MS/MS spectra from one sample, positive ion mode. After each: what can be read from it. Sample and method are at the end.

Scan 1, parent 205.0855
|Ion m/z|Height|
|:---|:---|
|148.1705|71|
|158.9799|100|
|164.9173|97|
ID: Best ion formula, uncertain: C12H13O3+. A better scan would help confirm this. Eluted at 499 s.

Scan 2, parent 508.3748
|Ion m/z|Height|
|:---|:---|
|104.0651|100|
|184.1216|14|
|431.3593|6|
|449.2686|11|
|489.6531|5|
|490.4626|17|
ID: Best ion formula, uncertain: C26H55NO6P+. A better scan would help confirm this. Some main peaks are unassigned, so the spectrum may be mixed. Eluted at 501 s.

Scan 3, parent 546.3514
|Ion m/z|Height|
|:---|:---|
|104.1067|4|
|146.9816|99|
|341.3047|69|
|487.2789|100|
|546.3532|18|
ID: Probably LPC 18:0, C26H54NO7P, as [M+Na]+. Estimated probability 0.74. Eluted at 520 s.
Fragment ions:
  104.1067 = C5H14NO+
  146.9816 = C2H5NaO4P+
  341.3047 = C21H41O3+
  487.2789 = C23H45NaO7P+ loss of C3H9N
  546.3532 = precursor

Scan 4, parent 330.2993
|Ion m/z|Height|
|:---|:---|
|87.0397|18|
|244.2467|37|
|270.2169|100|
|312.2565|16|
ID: Ion formula C19H40NO3+; adduct and structure open. Eluted at 523 s.

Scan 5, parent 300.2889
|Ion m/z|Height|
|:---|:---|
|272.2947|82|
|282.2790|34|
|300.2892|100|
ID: C18H38NO2+; most likely C18H37NO2 as [M+H]+. No structure assigned. Estimated probability 0.84. Eluted at 530 s.
Fragment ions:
  272.2947 = C17H38NO+ loss of CO
  282.2790 = C18H36NO+ loss of H2O
  300.2892 = precursor

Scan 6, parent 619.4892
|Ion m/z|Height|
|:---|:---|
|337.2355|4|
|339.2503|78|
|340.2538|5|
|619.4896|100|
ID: Best ion formula, uncertain: C36H68NaO6+. Estimated probability 0.61. Eluted at 531 s.
Fragment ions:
  339.2503 = C18H36NaO4+
  619.4896 = precursor

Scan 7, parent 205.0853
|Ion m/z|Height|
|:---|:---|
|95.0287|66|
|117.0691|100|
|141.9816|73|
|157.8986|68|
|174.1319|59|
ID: C12H13O3+; most likely C12H12O3 as [M+H]+. No structure assigned. Eluted at 540 s.

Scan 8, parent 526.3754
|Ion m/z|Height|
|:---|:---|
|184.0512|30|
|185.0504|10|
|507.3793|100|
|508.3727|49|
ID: Best ion formula, uncertain: C26H55NO7P+. What was isolated is the M+2 isotope of that ion. Eluted at 546 s.

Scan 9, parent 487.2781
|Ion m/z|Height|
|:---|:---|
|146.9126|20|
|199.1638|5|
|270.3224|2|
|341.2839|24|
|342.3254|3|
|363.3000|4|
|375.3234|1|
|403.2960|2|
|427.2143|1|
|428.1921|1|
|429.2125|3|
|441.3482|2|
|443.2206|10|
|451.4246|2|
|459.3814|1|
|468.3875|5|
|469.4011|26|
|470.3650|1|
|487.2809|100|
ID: Best ion formula, uncertain: C23H45NaO7P+. A better scan would help confirm this. Eluted at 547 s.

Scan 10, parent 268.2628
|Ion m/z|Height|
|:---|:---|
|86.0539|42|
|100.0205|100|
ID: Best ion formula, uncertain: C17H34NO+. A better scan would help confirm this. Eluted at 562 s.

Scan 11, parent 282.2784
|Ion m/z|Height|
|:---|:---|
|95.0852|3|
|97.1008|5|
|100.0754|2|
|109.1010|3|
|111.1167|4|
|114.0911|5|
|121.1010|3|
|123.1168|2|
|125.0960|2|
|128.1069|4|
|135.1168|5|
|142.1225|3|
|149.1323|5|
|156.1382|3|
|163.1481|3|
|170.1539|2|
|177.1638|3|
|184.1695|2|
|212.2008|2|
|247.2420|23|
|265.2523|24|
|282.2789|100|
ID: Tentatively the lipid FA 18:1 amide (C18H35NO, [M+H]+). Estimated probability 0.61. Eluted at 564 s.
Fragment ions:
  95.0852 = C7H11+
  97.1008 = C7H13+
  100.0754 = C5H10NO+
  109.1010 = C8H13+
  111.1167 = C8H15+
  114.0911 = C6H12NO+
  121.1010 = C9H13+
  123.1168 = C9H15+
  125.0960 = C8H13O+
  128.1069 = C7H14NO+
  135.1168 = C10H15+
  142.1225 = C8H16NO+
  149.1323 = C11H17+
  156.1382 = C9H18NO+
  170.1539 = C10H20NO+
  184.1695 = C11H22NO+ loss of C7H14
  212.2008 = C13H26NO+ loss of C5H10
  247.2420 = C18H31+ loss of H2O + NH3
  265.2523 = C18H33O+ loss of NH3
  282.2789 = precursor

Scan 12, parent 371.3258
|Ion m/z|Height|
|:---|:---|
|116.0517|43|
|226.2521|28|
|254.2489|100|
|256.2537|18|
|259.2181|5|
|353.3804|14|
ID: Ion formula C21H43N2O3+; adduct and structure open. A better scan would help confirm this. Eluted at 572 s.

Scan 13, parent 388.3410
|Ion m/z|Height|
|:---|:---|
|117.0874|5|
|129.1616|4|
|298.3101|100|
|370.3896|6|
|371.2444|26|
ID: Best ion formula, uncertain: C22H46NO4+. Estimated probability 0.71. Eluted at 573 s.
Fragment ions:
  298.3101 = C19H40NO+ loss of C3H6O3
Structure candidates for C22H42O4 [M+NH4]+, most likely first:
  Dioctyl adipate, CCCCCCCCOC(=O)CCCCC(=O)OCCCCCCCC: 14%
  Di(2-ethylhexyl) adipate, CCCCC(CC)COC(=O)CCCCC(=O)OCC(CC)CCCC: 6%
  4-octadecoxy-4-oxobutanoic acid, CCCCCCCCCCCCCCCCCCOC(=O)CCC(=O)O: 3%
  something else: 77%

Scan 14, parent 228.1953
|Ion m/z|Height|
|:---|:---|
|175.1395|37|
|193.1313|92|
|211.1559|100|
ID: Ion formula C13H26NO2+; adduct and structure open. A better scan would help confirm this. Some main peaks are unassigned, so the spectrum may be mixed. Eluted at 581 s.

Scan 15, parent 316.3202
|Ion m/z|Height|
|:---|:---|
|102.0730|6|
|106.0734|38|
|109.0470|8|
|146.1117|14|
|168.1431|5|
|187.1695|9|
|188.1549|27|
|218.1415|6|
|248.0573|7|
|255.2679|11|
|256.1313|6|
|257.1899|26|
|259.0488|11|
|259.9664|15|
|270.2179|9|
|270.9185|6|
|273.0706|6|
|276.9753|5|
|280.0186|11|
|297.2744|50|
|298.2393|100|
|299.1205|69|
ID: Best ion formula, uncertain: C19H42NO2+. Eluted at 587 s.

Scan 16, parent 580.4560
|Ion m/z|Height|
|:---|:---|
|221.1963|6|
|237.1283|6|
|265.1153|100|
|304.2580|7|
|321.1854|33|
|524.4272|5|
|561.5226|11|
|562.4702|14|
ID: Best ion formula, uncertain: C34H62NO6+. A better scan would help confirm this. Some main peaks are unassigned, so the spectrum may be mixed. Eluted at 591 s.

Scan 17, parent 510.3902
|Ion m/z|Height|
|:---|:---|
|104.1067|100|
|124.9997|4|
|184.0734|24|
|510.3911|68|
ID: Probably LPC O-18:0, C26H56NO6P, as [M+H]+. Estimated probability 0.76. Eluted at 592 s.
Fragment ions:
  104.1067 = C5H14NO+
  124.9997 = C2H6O4P+
  184.0734 = C5H15NO4P+
  510.3911 = precursor

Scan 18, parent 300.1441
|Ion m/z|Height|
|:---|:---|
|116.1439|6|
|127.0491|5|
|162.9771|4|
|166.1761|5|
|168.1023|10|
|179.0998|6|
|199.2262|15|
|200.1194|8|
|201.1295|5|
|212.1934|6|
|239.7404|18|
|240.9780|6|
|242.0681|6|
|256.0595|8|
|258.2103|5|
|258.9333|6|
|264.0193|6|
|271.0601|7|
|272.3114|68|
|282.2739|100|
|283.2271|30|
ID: Mass differences fit C5H8O4 to 168.1023. Low-mass fragments fit 168.1023 C9H14NO2+, 116.1439 C7H18N+. No formula scored well. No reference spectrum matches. Eluted at 600 s.

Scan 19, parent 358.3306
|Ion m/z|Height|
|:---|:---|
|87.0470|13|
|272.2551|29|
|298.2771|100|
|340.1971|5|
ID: Best ion formula, uncertain: C21H44NO3+. A better scan would help confirm this. Some main peaks are unassigned, so the spectrum may be mixed. Eluted at 640 s.

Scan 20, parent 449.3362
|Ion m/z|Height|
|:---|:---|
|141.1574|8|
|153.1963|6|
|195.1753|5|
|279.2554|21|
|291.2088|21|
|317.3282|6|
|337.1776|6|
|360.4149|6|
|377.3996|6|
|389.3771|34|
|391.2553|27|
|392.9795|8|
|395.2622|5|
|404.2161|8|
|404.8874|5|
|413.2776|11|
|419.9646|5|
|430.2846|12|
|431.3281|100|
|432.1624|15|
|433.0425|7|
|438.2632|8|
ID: Best ion formula, uncertain: C26H45N2O4+. Estimated probability 0.80. Eluted at 650 s.
Fragment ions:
  431.3281 = C26H43N2O3+ loss of H2O

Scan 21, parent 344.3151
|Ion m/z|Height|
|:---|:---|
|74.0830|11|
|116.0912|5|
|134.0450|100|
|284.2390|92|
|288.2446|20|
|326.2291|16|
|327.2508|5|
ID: Best ion formula, uncertain: C20H42NO3+. A better scan would help confirm this. Eluted at 673 s.

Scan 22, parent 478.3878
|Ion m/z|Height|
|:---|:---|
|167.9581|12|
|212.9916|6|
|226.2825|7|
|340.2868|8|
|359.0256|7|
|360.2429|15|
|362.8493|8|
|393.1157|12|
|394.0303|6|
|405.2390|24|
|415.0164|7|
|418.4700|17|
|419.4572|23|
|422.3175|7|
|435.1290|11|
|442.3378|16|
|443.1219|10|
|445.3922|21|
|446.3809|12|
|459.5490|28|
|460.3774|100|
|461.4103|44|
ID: Ion formula C29H52NO4+; adduct and structure open. Some main peaks are unassigned, so the spectrum may be mixed. Eluted at 677 s.

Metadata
Organism: Homo sapiens
Extract: modified Folch chloroform/methanol
Material: plasma
Method: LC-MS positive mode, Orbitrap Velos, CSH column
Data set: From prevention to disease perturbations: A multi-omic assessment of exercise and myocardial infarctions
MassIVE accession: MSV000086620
